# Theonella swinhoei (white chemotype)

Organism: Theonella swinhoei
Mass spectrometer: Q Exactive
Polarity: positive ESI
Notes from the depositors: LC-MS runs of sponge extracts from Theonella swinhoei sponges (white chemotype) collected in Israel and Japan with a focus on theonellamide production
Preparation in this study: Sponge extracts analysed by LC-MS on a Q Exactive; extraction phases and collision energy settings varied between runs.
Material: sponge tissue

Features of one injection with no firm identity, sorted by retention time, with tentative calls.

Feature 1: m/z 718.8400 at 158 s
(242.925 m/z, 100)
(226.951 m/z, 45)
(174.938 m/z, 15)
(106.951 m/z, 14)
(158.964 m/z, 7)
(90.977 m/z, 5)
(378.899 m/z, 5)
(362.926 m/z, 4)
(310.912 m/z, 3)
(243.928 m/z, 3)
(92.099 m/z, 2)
Probably not a sample metabolite as such: salt cluster ion, C10H10O20Na10K+.

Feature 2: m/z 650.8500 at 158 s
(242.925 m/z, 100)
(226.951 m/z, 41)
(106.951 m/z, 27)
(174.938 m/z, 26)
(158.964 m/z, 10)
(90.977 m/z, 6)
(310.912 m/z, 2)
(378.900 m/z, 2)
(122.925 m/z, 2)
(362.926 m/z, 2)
Reads as inorganic or metal-containing ion.

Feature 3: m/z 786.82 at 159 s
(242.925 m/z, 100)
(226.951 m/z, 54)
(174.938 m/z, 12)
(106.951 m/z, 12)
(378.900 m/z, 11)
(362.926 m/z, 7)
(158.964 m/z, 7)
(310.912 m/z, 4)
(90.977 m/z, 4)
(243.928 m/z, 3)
Probably not a sample metabolite as such: salt cluster ion, C11H7O18F6Na9K+.

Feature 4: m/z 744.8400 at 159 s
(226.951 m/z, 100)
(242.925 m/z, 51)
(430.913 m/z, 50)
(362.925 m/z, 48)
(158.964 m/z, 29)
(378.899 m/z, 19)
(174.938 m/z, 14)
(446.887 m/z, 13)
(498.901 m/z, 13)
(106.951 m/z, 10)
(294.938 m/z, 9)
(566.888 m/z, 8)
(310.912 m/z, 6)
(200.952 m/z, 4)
Probably not a sample metabolite as such: salt cluster ion, C8H12O22SNa11+.

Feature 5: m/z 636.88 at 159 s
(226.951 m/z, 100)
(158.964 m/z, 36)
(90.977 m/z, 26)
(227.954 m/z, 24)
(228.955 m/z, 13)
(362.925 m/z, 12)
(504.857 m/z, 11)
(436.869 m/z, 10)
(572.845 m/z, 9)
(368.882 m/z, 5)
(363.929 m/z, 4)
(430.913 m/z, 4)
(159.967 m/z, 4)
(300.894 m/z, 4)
Reads as inorganic or metal-containing ion.

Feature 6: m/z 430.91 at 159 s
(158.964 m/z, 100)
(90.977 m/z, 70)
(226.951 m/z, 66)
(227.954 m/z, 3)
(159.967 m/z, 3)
Reads as inorganic or metal-containing ion.

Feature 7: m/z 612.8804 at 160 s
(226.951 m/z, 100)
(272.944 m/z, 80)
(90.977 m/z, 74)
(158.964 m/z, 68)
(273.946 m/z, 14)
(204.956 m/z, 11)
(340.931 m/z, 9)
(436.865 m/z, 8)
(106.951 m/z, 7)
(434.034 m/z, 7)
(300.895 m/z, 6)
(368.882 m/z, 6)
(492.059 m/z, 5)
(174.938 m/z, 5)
Reads as inorganic or metal-containing ion.

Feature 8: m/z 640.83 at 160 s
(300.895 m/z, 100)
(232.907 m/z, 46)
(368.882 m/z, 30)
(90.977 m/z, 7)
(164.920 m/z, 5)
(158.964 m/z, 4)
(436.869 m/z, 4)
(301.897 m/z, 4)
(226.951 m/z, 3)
Reads as inorganic or metal-containing ion.
